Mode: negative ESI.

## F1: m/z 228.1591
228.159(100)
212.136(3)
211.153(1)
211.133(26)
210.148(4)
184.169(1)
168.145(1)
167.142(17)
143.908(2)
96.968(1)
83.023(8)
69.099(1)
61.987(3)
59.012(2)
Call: Mass differences fit NH3 to 211.133, H2O to 210.148. tR 601 s. Energy setting: 30.

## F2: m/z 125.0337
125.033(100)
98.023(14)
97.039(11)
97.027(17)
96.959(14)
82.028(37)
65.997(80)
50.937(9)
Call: Mass differences fit HCN to 98.023, CO to 97.039, HNCO to 82.028. tR 601 s. Energy setting: 30.

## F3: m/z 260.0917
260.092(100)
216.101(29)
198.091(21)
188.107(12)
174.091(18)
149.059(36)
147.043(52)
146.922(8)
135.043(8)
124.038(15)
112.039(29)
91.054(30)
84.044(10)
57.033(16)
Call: Ion formula probably C14H14NO4-. Confidence 0.69. tR 599 s. Energy setting: 30.

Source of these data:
Organism or sample type: Homo sapiens
Time: 72 h pyruvate deprivation
Genotype: SIRT3 knockdown (shSIRT3)
Material: colorectal cancer cells
Strain: RKO
Treatment: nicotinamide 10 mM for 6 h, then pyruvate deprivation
Method: negative mode, HSS T3 reversed phase
Data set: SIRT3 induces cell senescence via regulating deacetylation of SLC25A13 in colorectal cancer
